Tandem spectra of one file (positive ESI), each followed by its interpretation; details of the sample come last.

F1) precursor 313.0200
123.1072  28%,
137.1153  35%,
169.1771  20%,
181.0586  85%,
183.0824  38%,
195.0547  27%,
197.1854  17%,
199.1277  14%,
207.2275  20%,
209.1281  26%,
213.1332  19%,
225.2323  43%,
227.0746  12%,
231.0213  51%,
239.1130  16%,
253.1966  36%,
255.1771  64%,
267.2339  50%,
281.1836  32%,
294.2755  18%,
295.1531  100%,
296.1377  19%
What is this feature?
No formula scored well. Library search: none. Retention 153 s.

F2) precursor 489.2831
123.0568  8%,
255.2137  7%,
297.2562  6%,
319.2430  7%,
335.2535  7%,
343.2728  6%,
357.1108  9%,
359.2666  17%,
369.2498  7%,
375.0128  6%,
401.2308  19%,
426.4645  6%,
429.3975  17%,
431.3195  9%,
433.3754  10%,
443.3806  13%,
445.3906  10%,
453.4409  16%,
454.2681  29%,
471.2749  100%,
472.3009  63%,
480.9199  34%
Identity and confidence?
Mass differences fit H2O to 471.2749. Peaks explained: 471.2749 C26H40NaO6+, 319.2430 C24H31+. Tentative composition C26H42NaO7+. Retention 236 s.

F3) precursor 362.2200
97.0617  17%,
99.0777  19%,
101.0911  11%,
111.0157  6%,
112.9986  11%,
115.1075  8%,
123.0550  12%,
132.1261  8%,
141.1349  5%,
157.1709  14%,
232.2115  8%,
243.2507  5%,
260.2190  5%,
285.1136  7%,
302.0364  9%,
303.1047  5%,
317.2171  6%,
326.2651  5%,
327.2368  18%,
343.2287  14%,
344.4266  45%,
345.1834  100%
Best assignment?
Ion formula C17H32NO7+; adduct and structure open. A better scan would help confirm this. Some main peaks are unassigned, so the spectrum may be mixed. Retention 569 s.

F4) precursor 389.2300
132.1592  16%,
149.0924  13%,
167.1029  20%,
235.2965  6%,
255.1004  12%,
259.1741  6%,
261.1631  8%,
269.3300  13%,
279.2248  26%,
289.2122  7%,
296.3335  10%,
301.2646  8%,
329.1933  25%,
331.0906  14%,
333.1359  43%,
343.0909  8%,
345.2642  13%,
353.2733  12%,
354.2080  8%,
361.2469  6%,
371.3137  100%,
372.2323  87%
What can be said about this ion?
Tentative composition C21H34NaO5+. Retention 683 s.

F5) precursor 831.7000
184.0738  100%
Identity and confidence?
Tentative composition C47H96N2O7P+. Retention 1349 s.

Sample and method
Mass spectrometer: LTQ Velos ETD
Study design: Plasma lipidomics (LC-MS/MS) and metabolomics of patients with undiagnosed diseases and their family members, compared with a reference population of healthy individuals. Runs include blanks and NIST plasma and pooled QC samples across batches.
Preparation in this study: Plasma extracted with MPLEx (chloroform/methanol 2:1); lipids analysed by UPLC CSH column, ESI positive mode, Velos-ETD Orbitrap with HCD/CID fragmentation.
Method: LC-MS/MS lipidomics, positive mode
Run type: pooled QC
Data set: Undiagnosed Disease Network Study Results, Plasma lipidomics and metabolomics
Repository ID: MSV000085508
